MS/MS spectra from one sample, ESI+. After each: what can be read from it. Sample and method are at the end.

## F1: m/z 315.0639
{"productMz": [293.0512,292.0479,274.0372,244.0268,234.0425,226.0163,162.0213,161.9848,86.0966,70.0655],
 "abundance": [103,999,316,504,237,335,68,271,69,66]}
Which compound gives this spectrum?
Small ions: 86.0966 C5H12N+, 70.0655 C4H8N+. RT 35 s.

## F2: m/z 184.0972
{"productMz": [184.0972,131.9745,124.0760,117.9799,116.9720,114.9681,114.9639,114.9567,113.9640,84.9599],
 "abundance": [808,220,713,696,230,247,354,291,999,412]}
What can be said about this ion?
Tentative composition C9H14NO3+. Some main peaks are unassigned, so the spectrum may be mixed. RT 36 s.

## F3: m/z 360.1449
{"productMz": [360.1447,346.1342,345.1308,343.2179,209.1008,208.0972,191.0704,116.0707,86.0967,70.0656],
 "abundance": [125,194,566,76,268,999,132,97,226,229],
 "annotation": ["C19H22NO6+ precursor","","","","","C11H14NO3+ (loss of C8H8O3)","C11H11O3+ (loss of C8H11NO3)","C5H10NO2+","C5H12N+","C4H8N+"]}
What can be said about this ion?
C19H22NO6+; most likely C19H21NO6 as [M+H]+. No structure assigned. This scan alone may not settle the call. Estimated probability 0.90. RT 148 s.
Candidates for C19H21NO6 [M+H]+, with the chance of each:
- 0.10 Oc1ccc(C2Oc3cc(O)c(C4CCCN4)c(O)c3CC2O)cc1O (in silico)
- 0.03 Oc1ccc(C2Oc3c(c(O)cc(O)c3C3CCCN3)CC2O)cc1O (in silico)
- 0.87 none of these

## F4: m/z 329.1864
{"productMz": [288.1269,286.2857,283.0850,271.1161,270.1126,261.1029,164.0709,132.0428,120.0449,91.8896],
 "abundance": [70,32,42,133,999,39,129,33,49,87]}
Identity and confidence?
Precursor loses C3H9N to 270.1126. Tentative formulas, best first: C19H25N2O3+ (score 0.69, explains 44%). Top candidate: [M+H]+ of C19H24N2O3. Assuming C19H25N2O3+: peaks explained: 270.1126 C16H16NO3+, 164.0709 C9H10NO2+, 120.0449 C7H6NO+. RT 174 s.

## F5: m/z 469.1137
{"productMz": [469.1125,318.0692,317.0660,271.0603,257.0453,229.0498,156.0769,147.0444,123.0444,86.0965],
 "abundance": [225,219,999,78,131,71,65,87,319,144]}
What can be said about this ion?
Small ions: 156.0769 C6H10N3O2+, 123.0444 C7H7O2+, 86.0965 C5H12N+. RT 184 s.

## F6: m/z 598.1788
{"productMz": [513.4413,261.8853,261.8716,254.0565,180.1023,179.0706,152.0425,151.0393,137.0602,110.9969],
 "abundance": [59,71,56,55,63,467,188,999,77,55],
 "annotation": ["","","","","C10H14NO2+","C10H11O3+","","C8H7O3+","C8H9O2+",""]}
What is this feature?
Tentative composition C26H32NO15+. Estimated probability 0.74. RT 192 s.

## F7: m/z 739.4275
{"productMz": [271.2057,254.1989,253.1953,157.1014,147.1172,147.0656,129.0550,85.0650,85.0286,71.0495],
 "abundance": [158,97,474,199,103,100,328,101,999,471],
 "annotation": ["C19H27O+","","C19H25+","C12H13+","C11H15+","C6H11O4+","C6H9O3+","C5H9O+","C4H5O2+","C4H7O+"]}
What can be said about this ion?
Tentatively CC1OC(OC2C(OC3CCC4(C)C(=CCC5C4CCC4(C)C5CC5OC6(CCC(CO)CO6)C(C)C54)C3)OC(CO)C(O)C2O)C(O)C(O)C1O or a related isomer (C39H62O13, [M+H]+). Likely class: Steroids and steroid derivatives. Estimated probability 0.52. RT 248 s.

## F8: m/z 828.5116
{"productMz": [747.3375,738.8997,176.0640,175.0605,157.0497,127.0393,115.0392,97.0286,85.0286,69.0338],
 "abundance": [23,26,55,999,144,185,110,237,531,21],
 "annotation": ["","","","C7H11O5+","C7H9O4+","C6H7O3+","C5H7O3+","C5H5O2+","C4H5O2+",""]}
What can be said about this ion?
C43H74NO14+; most likely C43H70O14 as [M+NH4]+. No structure assigned. Estimated probability 0.87. RT 257 s.

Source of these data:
Organism: Homo sapiens
Mass spectrometer: Q Exactive
Preparation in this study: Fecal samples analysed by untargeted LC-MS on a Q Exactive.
Clinical group: inflammatory bowel disease
Material: feces
Project: IBD Stool Samples Metabolomics
